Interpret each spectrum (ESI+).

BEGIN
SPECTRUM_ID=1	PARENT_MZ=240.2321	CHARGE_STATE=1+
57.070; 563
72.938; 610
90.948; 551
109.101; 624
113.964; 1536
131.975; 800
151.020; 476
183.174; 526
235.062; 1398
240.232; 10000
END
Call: Tentative composition C15H30NO+. This spectrum alone may not be enough to confirm it. Elutes at 4.2 min.

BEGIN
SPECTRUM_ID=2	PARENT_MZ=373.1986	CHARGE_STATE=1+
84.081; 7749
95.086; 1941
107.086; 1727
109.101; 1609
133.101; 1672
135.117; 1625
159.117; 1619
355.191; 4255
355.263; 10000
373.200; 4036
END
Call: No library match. Formula: undetermined. By mass alone: 159.117 C12H15+, 135.117 C10H15+, 133.101 C10H13+, 109.101 C8H13+, 107.086 C8H11+, 95.086 C7H11+, 84.081 C5H10N+. Elutes at 4.2 min.

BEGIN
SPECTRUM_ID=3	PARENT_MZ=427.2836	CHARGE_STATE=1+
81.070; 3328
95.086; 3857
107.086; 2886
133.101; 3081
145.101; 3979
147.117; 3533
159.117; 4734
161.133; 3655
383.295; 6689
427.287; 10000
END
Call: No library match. Formula: undetermined. Precursor loses CO2 to 383.295. By mass alone: 161.133 C12H17+, 159.117 C12H15+, 147.117 C11H15+, 145.101 C11H13+, 133.101 C10H13+, 107.086 C8H11+, 95.086 C7H11+, 81.070 C6H9+. Elutes at 4.3 min.

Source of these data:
Source: Homo sapiens
MS platform: Q Exactive
Study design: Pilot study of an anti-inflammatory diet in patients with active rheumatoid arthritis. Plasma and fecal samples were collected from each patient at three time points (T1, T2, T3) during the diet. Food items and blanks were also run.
Clinical group: rheumatoid arthritis
Method: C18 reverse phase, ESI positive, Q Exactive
Material: feces
Treatment: anti-inflammatory diet
Extract: methanol-water (1:1)
Time: visit T3
Dataset: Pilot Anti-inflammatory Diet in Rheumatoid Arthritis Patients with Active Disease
Keywords: rheumatoid arthritis, diet
